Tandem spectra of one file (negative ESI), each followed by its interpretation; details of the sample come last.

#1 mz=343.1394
343.1387 [24%] "precursor"
209.1867 [25%]
87.0091 [27%] "C3H3O3-"
59.0139 [100%] "C2H3O2-"
Identity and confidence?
Ion formula probably C16H23O8-. Estimated probability 0.85. The spectrum may be mixed. Observed at 686 s. Collision energy 30.

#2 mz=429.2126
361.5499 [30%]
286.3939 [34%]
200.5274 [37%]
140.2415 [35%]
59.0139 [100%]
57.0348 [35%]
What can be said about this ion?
Ion formula C21H33O9-; adduct and structure open. Much of the strong signal is not assigned to this ion. The spectrum may be mixed. Observed at 686 s. Collision energy 30.

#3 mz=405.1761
129.3251 [19%]
127.3922 [17%]
83.7102 [17%]
59.0139 [100%] "C2H3O2-"
55.0807 [16%]
Annotation?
Ion formula C18H29O10-; adduct and structure open. A better scan would help confirm this. Estimated probability 0.96. The spectrum may be mixed. Observed at 688 s. Collision energy 30.

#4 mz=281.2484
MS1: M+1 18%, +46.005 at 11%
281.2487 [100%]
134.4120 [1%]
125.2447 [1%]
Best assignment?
Ion formula probably C18H33O2-. A better scan would help confirm this. Observed at 687 s. Collision energy 30.

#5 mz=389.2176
367.6005 [5%]
333.6977 [5%]
329.1574 [6%]
99.7861 [6%]
78.1256 [5%]
59.0138 [100%] "C2H3O2-"
53.8469 [5%]
What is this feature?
Ion formula C19H33O8-; adduct and structure open. Estimated probability 0.95. The spectrum may be mixed. Observed at 688 s. Collision energy 30.

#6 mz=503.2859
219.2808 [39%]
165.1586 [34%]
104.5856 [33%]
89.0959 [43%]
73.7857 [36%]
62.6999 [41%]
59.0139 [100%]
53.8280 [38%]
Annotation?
Ion formula probably C25H43O10-. Another ion of the same compound would help confirm this. Much of the strong signal is not assigned to this ion. The spectrum may be mixed. Observed at 688 s. Collision energy 30.

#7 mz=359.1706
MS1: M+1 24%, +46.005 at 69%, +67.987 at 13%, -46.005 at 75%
341.1367 [14%]
316.8073 [12%]
150.7471 [16%]
90.3184 [12%]
88.4592 [12%]
74.8032 [11%]
59.0138 [100%] "C2H3O2-"
50.3341 [12%]
Annotation?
Ion formula probably C17H27O8-. Estimated probability 0.90. Observed at 687 s. Collision energy 30.

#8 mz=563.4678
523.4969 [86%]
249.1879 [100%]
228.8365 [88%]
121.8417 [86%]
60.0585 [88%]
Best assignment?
Ion formula probably C35H63O5-. A better scan would help confirm this. Much of the strong signal is not assigned to this ion. The spectrum may be mixed. Observed at 688 s. Collision energy 30.

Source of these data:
Organism or sample type: Caenorhabditis elegans
Instrument: Thermo Orbitrap ID-X Tribrid
Preparation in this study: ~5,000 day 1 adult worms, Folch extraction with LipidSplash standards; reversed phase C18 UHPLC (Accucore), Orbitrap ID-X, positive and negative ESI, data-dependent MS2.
Method: negative mode lipidomics, C18
Time: day 1 adult
Genotype: osm-8(dr170) mutant
Material: whole worms (day 1 adults)
Medium: NGM plates with OP50, 51 mM NaCl
Title: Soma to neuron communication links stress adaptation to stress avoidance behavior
